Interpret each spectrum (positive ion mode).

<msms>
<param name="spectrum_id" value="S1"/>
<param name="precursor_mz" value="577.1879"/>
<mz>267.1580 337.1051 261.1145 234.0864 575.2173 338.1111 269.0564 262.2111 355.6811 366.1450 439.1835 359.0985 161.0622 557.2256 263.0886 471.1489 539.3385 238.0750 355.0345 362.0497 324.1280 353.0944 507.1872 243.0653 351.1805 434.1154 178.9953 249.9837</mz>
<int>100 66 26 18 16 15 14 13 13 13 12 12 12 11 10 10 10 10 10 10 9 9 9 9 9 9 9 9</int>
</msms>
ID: C26H34NaO13+; most likely C26H34O13 as [M+Na]+. No structure assigned. Likely class: Tannins. Another ion of the same compound would help confirm this. It comes off at 171 s.
Peaks: 178.9953 C6H4NaO5+; 234.0864 C11H15NaO4+•; 243.0653 C14H11O4+; 263.0886 C12H16NaO5+; 267.1580 C15H23O4+; 337.1051 C18H18NaO5+; 351.1805 C19H27O6+; 359.0985 C15H19O10+; 366.1450 C20H23NaO5+•; 507.1872 C25H31O11+ loss of CH3NaO2

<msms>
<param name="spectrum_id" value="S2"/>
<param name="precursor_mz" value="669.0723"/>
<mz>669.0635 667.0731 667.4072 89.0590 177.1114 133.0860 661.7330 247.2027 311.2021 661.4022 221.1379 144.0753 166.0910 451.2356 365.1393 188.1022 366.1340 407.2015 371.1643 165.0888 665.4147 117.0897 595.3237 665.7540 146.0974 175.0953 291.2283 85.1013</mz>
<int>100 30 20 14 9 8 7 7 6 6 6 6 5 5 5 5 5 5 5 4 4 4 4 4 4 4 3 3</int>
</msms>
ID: By mass alone: 133.0860 C6H13O3+, 89.0590 C4H9O2+, 85.1013 C6H13+. Often a marker: 133.0860 (polyethylene glycol unit), 89.0590 (polyethylene glycol unit); isomers are possible. It comes off at 362 s.

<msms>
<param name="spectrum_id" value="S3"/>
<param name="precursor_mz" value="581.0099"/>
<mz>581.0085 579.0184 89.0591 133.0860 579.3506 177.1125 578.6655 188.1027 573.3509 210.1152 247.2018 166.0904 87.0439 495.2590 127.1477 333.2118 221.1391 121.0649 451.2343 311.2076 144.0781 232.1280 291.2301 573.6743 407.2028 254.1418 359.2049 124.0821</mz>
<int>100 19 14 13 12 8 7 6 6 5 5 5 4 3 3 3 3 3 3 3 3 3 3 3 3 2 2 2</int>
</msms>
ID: By mass alone: 133.0860 C6H13O3+, 127.1477 C9H19+, 121.0649 C8H9O+, 89.0591 C4H9O2+, 87.0439 C4H7O2+. Often a marker: 133.0860 (polyethylene glycol unit), 89.0591 (polyethylene glycol unit); isomers are possible. It comes off at 365 s.

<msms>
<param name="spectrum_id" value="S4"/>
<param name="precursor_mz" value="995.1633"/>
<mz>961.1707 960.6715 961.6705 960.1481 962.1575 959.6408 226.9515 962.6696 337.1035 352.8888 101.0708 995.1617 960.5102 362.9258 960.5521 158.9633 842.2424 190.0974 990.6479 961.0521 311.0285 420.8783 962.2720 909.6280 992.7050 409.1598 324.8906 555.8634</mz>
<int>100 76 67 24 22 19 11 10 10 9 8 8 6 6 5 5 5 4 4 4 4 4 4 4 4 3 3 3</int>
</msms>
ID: Neutral losses: H2S to 961.1707. By mass alone: 101.0708 C4H9N2O+. It comes off at 587 s.

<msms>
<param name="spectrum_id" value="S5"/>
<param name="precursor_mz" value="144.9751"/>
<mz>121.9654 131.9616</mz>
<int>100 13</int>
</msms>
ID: Likely inorganic or metal-containing ion. A better scan would help confirm this. It comes off at 622 s.

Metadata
Species: Homo sapiens
MS platform: maXis
Preparation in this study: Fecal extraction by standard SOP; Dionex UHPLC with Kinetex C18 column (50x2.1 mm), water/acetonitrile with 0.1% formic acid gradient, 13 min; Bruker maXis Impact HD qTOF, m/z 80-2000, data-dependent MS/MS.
Material: feces
Project: Danone fermentation study
Tags: fecal, fermentation, fermented foods
